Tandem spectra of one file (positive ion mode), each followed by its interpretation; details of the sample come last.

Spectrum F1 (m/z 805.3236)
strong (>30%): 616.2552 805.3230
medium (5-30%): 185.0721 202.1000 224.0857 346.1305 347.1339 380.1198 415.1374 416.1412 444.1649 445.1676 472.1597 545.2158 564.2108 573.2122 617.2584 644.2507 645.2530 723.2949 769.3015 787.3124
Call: Mass differences fit H2O to 787.3124, 2 H2O to 769.3015. Retention time: 174 s.

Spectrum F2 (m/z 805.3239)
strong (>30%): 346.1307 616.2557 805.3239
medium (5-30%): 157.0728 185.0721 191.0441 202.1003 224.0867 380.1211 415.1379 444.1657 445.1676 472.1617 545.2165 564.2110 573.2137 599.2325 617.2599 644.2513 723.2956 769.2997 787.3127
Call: Mass differences fit H2O to 787.3127, 2 H2O to 769.2997. Retention time: 175 s.

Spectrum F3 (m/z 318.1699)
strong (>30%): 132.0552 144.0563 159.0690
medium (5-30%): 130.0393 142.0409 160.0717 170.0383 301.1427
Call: Best ion formula, uncertain: C18H24NO4+. This scan alone may not settle the call. Retention time: 173 s.

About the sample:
Organism: Amanita phalloides
Acquired on: impact HD
Study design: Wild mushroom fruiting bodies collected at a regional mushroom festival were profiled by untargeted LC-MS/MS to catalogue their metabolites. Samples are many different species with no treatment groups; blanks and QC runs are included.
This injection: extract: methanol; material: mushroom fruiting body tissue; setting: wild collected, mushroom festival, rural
Study: Mount Pisgah Mushrooms 2019 Samples
